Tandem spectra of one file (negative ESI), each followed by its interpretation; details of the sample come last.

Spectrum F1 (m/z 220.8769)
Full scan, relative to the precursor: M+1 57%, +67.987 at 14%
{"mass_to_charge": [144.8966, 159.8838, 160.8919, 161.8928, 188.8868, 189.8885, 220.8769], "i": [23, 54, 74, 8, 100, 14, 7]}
Likely inorganic or metal-containing ion. Confidence 0.80. Elutes at 1176 s. Collision energy 21.5.

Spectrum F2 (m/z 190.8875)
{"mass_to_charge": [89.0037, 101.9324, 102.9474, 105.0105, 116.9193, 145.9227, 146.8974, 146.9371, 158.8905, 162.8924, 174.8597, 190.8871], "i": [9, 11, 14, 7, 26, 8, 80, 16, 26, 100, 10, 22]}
Likely inorganic or metal-containing ion. Confidence 0.80. The spectrum may be mixed. Elutes at 1177 s. Collision energy 21.5.

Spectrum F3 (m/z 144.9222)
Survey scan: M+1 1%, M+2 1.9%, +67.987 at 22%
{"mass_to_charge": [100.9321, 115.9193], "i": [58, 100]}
Likely inorganic or metal-containing ion. Confidence 0.80. Elutes at 1177 s. Collision energy 21.5.

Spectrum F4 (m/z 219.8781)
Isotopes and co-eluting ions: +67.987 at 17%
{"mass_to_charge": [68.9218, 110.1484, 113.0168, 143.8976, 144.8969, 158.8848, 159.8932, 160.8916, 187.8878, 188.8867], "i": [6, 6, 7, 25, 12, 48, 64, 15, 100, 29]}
Likely inorganic or metal-containing ion. Confidence 0.80. Elutes at 1177 s. Collision energy 21.5.

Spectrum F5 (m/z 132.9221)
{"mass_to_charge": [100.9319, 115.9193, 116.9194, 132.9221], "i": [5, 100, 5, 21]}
Likely inorganic or metal-containing ion. A better scan would help confirm this. Confidence 0.78. Elutes at 1178 s. Collision energy 21.5.

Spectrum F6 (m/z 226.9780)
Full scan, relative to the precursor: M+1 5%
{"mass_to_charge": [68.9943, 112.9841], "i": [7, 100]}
Likely inorganic or metal-containing ion. A better scan would help confirm this. Confidence 0.78. Elutes at 1179 s. Collision energy 21.5.

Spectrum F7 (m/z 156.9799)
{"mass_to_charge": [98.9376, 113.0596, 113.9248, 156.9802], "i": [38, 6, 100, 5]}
Likely inorganic or metal-containing ion. Confidence 0.80. Elutes at 1179 s. Collision energy 21.5.

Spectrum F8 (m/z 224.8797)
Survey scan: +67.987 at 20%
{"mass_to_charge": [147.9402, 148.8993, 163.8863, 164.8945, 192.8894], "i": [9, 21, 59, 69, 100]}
Likely inorganic or metal-containing ion. Confidence 0.80. Elutes at 1179 s. Collision energy 21.5.

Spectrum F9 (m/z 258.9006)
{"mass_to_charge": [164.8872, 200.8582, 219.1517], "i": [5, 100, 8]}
Likely inorganic or metal-containing ion. A better scan would help confirm this. Confidence 0.78. Elutes at 1179 s. Collision energy 21.5.

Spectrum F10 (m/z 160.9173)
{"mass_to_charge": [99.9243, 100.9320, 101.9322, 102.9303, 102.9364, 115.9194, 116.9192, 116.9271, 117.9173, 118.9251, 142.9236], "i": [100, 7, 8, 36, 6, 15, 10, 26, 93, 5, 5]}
Likely inorganic or metal-containing ion. Confidence 0.80. The spectrum may be mixed. Elutes at 1180 s. Collision energy 21.5.

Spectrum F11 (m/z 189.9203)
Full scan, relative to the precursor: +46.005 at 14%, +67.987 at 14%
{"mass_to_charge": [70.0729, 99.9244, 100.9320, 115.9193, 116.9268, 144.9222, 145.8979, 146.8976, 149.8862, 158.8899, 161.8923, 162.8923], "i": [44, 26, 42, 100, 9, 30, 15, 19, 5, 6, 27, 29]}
Likely inorganic or metal-containing ion. Confidence 0.80. Elutes at 1180 s. Collision energy 21.5.

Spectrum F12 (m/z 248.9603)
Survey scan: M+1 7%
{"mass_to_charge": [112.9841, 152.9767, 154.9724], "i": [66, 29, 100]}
Likely inorganic or metal-containing ion. Confidence 0.80. Elutes at 1180 s. Collision energy 21.5.

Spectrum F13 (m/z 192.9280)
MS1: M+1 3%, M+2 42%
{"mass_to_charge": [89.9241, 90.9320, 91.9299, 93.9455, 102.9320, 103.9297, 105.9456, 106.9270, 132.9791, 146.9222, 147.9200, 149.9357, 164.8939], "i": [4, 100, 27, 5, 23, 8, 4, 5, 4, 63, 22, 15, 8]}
Likely inorganic or metal-containing ion. Confidence 0.80. Elutes at 1181 s. Collision energy 21.5.

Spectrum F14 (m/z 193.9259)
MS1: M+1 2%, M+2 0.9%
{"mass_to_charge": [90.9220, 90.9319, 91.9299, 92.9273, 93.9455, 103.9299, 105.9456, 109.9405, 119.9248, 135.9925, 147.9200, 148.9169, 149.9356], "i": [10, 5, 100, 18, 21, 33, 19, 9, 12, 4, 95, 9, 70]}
Likely inorganic or metal-containing ion. Confidence 0.80. Elutes at 1182 s. Collision energy 21.5.

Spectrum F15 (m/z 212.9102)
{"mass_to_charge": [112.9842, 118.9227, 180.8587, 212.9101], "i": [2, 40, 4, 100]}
Likely inorganic or metal-containing ion. Confidence 0.80. Elutes at 1182 s. Collision energy 21.5.

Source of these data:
Organism: Solanum lycopersicum
Acquired on: Thermo Q Exactive Plus Orbitrap
Study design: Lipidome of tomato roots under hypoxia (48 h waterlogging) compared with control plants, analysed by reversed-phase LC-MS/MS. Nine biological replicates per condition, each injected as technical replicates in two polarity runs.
Sample: treatment: hypoxia (48 h waterlogging); method: C30 reversed phase, negative mode; material: roots; extract: isopropanol/chloroform/methanol lipid extraction; strain: Moneymaker
Title: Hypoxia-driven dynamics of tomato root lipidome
